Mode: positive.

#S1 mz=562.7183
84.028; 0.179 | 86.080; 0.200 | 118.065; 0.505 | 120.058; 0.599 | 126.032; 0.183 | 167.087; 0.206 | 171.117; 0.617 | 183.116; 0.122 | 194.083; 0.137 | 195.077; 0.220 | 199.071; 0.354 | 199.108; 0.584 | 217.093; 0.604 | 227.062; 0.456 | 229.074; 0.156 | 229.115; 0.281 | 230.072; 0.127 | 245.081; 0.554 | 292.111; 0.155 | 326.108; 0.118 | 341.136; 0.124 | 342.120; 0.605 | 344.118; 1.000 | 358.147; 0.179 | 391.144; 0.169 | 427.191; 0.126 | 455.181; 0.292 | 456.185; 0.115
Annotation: Low-mass fragments fit 171.117 C13H15+, 118.065 C8H8N+. RT = 169 s

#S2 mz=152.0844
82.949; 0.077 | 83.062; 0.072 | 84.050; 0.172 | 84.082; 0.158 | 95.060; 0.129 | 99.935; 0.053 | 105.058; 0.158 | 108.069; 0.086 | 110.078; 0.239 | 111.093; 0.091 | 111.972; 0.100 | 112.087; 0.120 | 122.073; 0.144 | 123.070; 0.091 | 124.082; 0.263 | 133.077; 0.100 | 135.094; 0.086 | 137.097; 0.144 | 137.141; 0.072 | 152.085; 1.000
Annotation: Mass differences fit CH2O to 122.073. RT = 592 s

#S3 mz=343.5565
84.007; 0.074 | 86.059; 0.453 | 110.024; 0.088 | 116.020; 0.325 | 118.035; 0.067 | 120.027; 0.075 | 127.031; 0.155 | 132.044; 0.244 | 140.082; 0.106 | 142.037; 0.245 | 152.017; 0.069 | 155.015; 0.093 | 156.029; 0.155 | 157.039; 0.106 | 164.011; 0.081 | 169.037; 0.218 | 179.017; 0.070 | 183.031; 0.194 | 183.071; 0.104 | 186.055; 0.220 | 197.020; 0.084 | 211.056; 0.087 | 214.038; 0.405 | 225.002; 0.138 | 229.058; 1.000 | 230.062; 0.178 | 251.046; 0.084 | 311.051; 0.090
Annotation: Low-mass fragments fit 110.024 C5H4NO2+, 86.059 C4H8NO+, 84.007 C3H2NO2+. RT = 155 s

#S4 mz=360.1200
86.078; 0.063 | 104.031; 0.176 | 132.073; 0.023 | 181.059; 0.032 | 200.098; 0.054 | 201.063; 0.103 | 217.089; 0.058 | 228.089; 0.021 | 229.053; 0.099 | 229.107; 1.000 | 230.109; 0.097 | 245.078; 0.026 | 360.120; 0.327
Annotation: Ranked ion formulas (unconfirmed): C15H20F2N3O3S+ (92% of fragment height). RT = 145 s

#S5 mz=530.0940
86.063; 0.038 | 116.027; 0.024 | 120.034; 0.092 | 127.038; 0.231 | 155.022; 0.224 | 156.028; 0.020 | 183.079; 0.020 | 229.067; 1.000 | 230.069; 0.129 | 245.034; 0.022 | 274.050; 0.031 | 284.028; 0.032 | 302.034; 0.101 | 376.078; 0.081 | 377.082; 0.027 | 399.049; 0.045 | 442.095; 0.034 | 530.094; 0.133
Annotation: Ranked ion formulas (unconfirmed): C16H26N3O13P2+ (96% of fragment height). RT = 163 s

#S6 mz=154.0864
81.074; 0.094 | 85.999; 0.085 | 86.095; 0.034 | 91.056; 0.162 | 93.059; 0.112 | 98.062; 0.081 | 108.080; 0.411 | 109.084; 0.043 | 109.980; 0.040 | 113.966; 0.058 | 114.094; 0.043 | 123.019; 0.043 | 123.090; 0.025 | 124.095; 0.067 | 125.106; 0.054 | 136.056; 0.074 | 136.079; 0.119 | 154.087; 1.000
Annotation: Ion C8H12NO2+, likely [M+H]+ of C8H11NO2; structure open. RT = 116 s

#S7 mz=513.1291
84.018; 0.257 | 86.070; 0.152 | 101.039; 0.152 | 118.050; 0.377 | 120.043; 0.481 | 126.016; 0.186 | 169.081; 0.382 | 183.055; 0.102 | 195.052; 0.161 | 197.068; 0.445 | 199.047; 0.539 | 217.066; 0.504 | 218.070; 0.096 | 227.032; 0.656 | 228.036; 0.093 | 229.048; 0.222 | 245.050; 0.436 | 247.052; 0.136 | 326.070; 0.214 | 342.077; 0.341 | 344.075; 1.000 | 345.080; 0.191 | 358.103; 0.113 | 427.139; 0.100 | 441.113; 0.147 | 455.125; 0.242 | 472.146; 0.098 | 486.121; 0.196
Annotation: Low-mass fragments fit 118.050 C4H8NO3+, 101.039 C8H5+. RT = 165 s

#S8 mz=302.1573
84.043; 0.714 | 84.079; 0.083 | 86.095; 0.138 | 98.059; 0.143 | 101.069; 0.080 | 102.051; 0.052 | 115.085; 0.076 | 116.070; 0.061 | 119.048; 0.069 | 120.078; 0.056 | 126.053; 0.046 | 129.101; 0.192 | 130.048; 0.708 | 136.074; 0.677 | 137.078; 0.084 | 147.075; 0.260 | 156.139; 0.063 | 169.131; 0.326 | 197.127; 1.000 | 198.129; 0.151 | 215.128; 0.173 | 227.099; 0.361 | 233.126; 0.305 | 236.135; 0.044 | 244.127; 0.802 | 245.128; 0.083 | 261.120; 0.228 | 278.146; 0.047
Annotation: Low-mass fragments fit 156.139 C9H18NO+, 116.070 C5H10NO2+, 86.095 C5H12N+. RT = 136 s

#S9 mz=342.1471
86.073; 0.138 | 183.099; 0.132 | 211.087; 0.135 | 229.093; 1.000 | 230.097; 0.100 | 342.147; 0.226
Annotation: Ranked ion formulas (unconfirmed): C15H24N3O4S+ (96% of fragment height). RT = 148 s

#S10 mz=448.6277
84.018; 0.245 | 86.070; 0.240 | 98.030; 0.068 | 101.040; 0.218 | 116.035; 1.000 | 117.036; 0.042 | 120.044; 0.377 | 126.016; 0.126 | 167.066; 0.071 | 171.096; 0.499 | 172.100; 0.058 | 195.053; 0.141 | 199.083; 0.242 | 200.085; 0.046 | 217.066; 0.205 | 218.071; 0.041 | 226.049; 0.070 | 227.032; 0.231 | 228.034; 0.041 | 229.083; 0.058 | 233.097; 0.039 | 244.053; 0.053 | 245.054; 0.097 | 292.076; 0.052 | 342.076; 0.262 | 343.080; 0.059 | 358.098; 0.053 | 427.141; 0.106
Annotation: Low-mass fragments fit 116.035 C4H6NO3+, 86.070 C3H8N3+. RT = 165 s

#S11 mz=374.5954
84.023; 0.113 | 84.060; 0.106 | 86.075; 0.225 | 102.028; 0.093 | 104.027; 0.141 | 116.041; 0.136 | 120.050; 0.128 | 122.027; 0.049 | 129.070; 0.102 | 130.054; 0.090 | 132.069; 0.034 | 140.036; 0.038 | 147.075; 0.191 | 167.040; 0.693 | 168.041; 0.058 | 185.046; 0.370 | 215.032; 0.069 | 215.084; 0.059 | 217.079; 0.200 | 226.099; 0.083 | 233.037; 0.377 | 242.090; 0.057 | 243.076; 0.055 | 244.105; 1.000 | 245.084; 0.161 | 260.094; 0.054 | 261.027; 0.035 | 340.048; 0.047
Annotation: Low-mass fragments fit 147.075 C5H11N2O3+, 129.070 C10H9+. RT = 147 s

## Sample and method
Source given for the study: Homo sapiens
Acquired on: maXis
Method: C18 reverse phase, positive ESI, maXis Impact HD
Setting: anaerobic
Strain: Bifidobacterium breve JCP7499
Extract: SPE, 100% methanol elution
Material: culture supernatant
Medium: tryptic soy broth
Study: HMP cultures full set
